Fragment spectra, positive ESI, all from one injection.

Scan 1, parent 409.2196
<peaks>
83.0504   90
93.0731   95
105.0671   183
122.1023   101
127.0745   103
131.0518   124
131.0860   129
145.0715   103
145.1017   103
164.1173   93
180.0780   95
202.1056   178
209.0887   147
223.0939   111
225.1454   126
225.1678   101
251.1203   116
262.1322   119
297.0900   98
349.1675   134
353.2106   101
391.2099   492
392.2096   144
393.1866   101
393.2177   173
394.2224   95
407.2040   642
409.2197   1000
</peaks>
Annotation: Losses from the precursor: H2O to 391.2099. Fragments with one fitting formula: 145.1017 C11H13+, 131.0860 C10H11+. tR 186 s.

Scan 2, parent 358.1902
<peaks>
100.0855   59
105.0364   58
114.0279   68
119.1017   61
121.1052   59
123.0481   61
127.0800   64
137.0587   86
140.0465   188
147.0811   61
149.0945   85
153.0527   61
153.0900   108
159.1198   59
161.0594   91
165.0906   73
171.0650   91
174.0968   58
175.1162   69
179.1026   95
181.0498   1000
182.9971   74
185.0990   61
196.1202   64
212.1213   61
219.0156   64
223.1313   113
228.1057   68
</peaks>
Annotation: Not annotated. tR 171 s.

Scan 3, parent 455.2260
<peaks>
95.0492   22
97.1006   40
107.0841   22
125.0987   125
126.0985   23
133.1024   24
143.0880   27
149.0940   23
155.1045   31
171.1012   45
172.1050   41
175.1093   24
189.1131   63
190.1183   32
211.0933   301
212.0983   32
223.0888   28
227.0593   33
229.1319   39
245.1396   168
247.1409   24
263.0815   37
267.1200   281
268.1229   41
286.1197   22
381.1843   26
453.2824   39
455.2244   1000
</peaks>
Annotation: Ion formula probably C21H36NaO9+. tR 257 s.
Peak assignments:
455.2244 = precursor
267.1200 = C12H20NaO5+ (C9H16O4 lost)
245.1396 = C12H21O5+
211.0933 = C9H16NaO4+
189.1131 = C9H17O4+
175.1093 = C10H16NaO+
171.1012 = C9H15O3+
155.1045 = C7H16NaO2+
149.0940 = C8H14NaO+
97.1006 = C7H13+
95.0492 = C6H7O+

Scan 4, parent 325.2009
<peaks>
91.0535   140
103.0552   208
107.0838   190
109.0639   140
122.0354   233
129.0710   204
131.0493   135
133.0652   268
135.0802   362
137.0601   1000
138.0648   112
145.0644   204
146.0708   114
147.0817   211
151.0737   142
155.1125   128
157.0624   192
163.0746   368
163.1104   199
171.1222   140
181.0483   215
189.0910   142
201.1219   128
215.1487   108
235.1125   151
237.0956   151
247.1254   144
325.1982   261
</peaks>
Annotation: Likely formula C18H28O5 ([M+H]+, ion C18H29O5+). tR 179 s.
Peak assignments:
325.1982 = precursor
163.0746 = C10H11O2+ (C8H18O3 lost)
145.0644 = C10H9O+ (C8H20O4 lost)
137.0601 = C8H9O2+ (C10H20O3 lost)
135.0802 = C9H11O+ (C9H18O4 lost)
133.0652 = C9H9O+ (C9H20O4 lost)
131.0493 = C9H7O+ (C9H22O4 lost)
129.0710 = C10H9+ (C8H20O5 lost)
122.0354 = C7H6O2+•
109.0639 = C7H9O+
103.0552 = C8H7+
91.0535 = C7H7+
Possible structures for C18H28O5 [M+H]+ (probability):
COc1cc(CCC(O)CC2(O)CCCCC2CO)ccc1O, p=12%
CCCCCCOCCC(=O)C(O)Cc1ccc(O)c(OC)c1, p=6%
none of these, p=82%

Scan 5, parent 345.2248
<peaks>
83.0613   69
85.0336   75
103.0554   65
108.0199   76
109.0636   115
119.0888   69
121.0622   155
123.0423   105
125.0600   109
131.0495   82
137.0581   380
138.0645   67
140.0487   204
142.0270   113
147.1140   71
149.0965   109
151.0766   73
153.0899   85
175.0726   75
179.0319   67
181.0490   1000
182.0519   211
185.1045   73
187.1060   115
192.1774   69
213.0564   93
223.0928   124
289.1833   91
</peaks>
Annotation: Fragments with one fitting formula: 149.0965 C10H13O+, 125.0600 C7H9O2+, 83.0613 C4H7N2+. tR 165 s.

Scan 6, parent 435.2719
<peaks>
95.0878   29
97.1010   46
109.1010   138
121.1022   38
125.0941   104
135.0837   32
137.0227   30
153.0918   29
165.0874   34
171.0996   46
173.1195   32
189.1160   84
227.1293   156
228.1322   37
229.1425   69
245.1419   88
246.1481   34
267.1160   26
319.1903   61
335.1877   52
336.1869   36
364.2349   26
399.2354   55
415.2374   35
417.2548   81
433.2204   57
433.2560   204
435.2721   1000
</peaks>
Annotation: Fragments with one fitting formula: 121.1022 C9H13+, 109.1010 C8H13+, 97.1010 C7H13+. tR 275 s.

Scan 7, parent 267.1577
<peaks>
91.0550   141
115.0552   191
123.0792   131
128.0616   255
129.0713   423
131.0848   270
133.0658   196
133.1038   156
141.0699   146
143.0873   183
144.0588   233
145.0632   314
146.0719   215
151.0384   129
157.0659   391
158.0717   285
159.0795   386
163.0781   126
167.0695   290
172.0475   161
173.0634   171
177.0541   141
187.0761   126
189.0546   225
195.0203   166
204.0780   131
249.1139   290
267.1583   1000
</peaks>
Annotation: Ion formula probably C15H23O4+. tR 168 s.

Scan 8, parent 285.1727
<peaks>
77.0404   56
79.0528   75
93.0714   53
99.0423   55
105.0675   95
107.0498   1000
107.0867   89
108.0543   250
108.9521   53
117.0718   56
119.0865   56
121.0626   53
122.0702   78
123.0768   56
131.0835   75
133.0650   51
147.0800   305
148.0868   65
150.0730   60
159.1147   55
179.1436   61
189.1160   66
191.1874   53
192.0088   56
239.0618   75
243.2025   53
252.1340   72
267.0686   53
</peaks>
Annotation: Fragments with one fitting formula: 119.0865 C9H11+, 107.0498 C7H7O+. Ranked ion formulas (unconfirmed): C14H26N2O2P+ (40% of fragment height). tR 260 s.

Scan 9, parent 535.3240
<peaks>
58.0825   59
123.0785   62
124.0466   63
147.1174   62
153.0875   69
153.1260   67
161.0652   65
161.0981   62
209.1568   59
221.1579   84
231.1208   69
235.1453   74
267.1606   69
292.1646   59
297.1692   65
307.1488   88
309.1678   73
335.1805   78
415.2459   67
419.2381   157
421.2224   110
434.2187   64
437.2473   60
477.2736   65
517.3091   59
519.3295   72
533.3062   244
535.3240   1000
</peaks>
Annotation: Ion formula probably C28H48NaO8+. tR 254 s.

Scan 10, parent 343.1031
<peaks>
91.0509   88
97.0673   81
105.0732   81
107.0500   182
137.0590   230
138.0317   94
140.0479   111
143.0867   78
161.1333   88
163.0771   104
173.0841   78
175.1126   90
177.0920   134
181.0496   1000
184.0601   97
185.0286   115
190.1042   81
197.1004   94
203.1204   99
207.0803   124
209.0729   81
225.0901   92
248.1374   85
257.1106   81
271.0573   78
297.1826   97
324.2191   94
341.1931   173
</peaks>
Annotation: Ion formula probably C15H19O9+. tR 151 s.
Peak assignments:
185.0286 = C4H9O8+ (C11H10O lost)
181.0496 = C9H9O4+ (C6H10O5 lost)
177.0920 = C11H13O2+ (C4H6O7 lost)
175.1126 = C12H15O+ (C3H4O8 lost)
140.0479 = C7H8O3+•
137.0590 = C8H9O2+
107.0500 = C7H7O+

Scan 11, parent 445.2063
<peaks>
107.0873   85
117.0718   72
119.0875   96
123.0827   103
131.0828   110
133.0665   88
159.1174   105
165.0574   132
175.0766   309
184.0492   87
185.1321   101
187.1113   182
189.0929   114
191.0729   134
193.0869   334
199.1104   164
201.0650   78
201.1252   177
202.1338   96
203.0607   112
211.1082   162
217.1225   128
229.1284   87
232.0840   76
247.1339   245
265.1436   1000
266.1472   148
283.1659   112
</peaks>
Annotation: Likely dihydrophaseic acid 4-O-glucoside, CC(C=CC1(O)C2(C)COC1(C)CC(OC1OC(CO)C(O)C(O)C1O)C2)=CC(=O)O or a close isomer (C21H32O10, [M+H]+). tR 146 s.
Peak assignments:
265.1436 = C15H21O4+ (C6H12O6 lost)
247.1339 = C15H19O3+ (C6H14O7 lost)
217.1225 = C14H17O2+
193.0869 = C11H13O3+
187.1113 = C13H15O+
185.1321 = C14H17+
175.0766 = C11H11O2+
159.1174 = C12H15+
Possible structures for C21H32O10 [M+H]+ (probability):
dihydrophaseic acid 4-O-glucoside, CC(C=CC1(O)C2(C)COC1(C)CC(OC1OC(CO)C(O)C(O)C1O)C2)=CC(=O)O, p=74%
none of these, p=26%

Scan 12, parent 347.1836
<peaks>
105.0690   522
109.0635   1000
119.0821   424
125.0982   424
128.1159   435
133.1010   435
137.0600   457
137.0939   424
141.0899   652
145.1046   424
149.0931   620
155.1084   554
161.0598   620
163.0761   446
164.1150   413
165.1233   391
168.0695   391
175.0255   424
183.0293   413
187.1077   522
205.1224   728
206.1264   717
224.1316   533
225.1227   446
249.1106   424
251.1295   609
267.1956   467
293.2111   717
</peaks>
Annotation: Ion formula probably C20H27O5+. A better scan would help confirm this. Much of the strong signal is not assigned to this ion. tR 240 s.

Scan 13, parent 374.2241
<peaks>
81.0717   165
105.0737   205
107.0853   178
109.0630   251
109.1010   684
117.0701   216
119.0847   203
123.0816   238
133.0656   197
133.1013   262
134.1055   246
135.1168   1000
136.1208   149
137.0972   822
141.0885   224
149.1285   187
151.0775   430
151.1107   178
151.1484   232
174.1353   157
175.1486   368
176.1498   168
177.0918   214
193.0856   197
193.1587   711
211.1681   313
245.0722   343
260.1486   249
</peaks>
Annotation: Fragments with one fitting formula: 151.1484 C11H19+, 149.1285 C6H17N2O2+, 137.0972 C9H13O+, 135.1168 C10H15+, 133.1013 C10H13+, 117.0701 C9H9+, 109.1010 C8H13+, 107.0853 C8H11+. tR 182 s.

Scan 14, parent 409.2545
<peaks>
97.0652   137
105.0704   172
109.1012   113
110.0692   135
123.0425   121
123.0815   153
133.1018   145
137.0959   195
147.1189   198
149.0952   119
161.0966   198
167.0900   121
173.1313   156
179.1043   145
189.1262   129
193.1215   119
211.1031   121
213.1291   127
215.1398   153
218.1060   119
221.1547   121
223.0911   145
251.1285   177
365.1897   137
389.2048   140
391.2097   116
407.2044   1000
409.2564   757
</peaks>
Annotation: Fragments with one fitting formula: 133.1018 C10H13+, 123.0815 C8H11O+, 109.1012 C8H13+, 105.0704 C8H9+, 97.0652 C6H9O+. tR 211 s.

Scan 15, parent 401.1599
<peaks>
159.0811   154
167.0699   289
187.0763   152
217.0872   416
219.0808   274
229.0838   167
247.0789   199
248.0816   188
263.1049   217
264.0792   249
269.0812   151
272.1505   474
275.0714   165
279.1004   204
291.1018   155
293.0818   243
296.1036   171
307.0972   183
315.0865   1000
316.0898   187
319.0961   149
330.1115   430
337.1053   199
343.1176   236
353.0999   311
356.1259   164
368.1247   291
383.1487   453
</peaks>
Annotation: Tentatively syringaresinol, COc1cc(C2OCC3C(c4cc(OC)c(O)c(OC)c4)OCC23)cc(OC)c1O or a related isomer (C22H26O8, [M+H-H2O]+). tR 183 s.
Peak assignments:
383.1487 = C22H23O6+ (H2O lost)
368.1247 = C21H20O6+•
356.1259 = C20H20O6+•
353.0999 = C20H17O6+ (C2H8O lost)
343.1176 = C19H19O6+ (C3H6O lost)
337.1053 = C20H17O5+ (C2H8O2 lost)
330.1115 = C18H18O6+•
319.0961 = C20H15O4+ (C2H10O3 lost)
315.0865 = C17H15O6+ (C5H10O lost)
307.0972 = C19H15O4+ (C3H10O3 lost)
296.1036 = C18H16O4+•
291.1018 = C19H15O3+ (C3H10O4 lost)
279.1004 = C18H15O3+ (C4H10O4 lost)
269.0812 = C16H13O4+ (C6H12O3 lost)
264.0792 = C17H12O3+•
219.0808 = C16H11O+ (C6H14O6 lost)
217.0872 = C13H13O3+ (C9H12O4 lost)
187.0763 = C12H11O2+
167.0699 = C9H11O3+
159.0811 = C11H11O+
Possible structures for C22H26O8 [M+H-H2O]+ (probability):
syringaresinol, COc1cc(C2OCC3C(c4cc(OC)c(O)c(OC)c4)OCC23)cc(OC)c1O, p=48%
none of these, p=52%

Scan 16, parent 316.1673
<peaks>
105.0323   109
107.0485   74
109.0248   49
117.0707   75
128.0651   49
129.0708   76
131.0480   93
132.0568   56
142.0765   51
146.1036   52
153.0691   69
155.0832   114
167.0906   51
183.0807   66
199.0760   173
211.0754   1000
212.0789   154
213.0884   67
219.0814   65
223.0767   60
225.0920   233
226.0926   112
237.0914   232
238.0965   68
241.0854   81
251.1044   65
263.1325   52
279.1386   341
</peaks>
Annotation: Reads as metal adduct ion. tR 203 s.

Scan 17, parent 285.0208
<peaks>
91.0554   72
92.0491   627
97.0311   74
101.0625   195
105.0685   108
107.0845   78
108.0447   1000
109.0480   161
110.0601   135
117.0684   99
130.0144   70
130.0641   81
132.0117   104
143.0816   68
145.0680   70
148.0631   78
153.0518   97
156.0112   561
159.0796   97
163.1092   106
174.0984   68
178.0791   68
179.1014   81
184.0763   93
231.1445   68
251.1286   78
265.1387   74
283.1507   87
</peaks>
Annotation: Tentatively Sulfachloropyridazine, Nc1ccc(S(=O)(=O)Nc2ccc(Cl)nn2)cc1 or a related isomer (C10H9ClN4O2S, [M+H]+). tR 157 s.
Peak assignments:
156.0112 = C6H6NO2S+ (C4H4ClN3 lost)
132.0117 = C4H6NO2S+ (C6H4ClN3 lost)
110.0601 = C6H8NO+ (C4H2ClN3OS lost)
108.0447 = C6H6NO+ (C4H4ClN3OS lost)
92.0491 = C6H6N+ (C4H4ClN3O2S lost)
Possible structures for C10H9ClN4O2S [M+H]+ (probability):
Sulfachloropyridazine, Nc1ccc(S(=O)(=O)Nc2ccc(Cl)nn2)cc1, p=35%
Sulfaclozine, Nc1ccc(S(=O)(=O)Nc2cncc(Cl)n2)cc1, p=14%
none of these, p=51%

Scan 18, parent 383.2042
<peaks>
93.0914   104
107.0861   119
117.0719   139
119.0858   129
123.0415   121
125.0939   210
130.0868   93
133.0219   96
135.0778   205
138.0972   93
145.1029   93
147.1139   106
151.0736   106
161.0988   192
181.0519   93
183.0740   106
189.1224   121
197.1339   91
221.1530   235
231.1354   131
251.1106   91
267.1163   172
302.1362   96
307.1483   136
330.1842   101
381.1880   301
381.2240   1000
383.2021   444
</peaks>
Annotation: Losses from the precursor: C6H10O5 to 221.1530. Fragments with one fitting formula: 130.0868 C6H12NO2+, 119.0858 C9H11+, 107.0861 C8H11+. tR 200 s.

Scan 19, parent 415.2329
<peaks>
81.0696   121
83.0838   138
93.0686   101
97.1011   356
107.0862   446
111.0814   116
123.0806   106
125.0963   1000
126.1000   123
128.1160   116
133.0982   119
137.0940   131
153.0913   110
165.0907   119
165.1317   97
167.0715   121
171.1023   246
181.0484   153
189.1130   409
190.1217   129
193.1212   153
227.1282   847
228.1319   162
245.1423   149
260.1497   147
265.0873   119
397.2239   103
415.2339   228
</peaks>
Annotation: Ion formula probably C21H35O8+. tR 257 s.
Peak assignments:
415.2339 = precursor
397.2239 = C21H33O7+ (H2O lost)
227.1282 = C12H19O4+ (C9H16O4 lost)
193.1212 = C12H17O2+
189.1130 = C9H17O4+
181.0484 = C9H9O4+
171.1023 = C9H15O3+
165.0907 = C10H13O2+
153.0913 = C9H13O2+
125.0963 = C8H13O+
123.0806 = C8H11O+
111.0814 = C7H11O+
107.0862 = C8H11+
97.1011 = C7H13+
81.0696 = C6H9+

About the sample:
Source: Homo sapiens
Acquired on: maXis
Time: lab visit
Method: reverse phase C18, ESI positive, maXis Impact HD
Material: face skin swab
Extract: methanol 100%
Side: Left
Clinical group: transplant recipients, chronic illness
Treatment: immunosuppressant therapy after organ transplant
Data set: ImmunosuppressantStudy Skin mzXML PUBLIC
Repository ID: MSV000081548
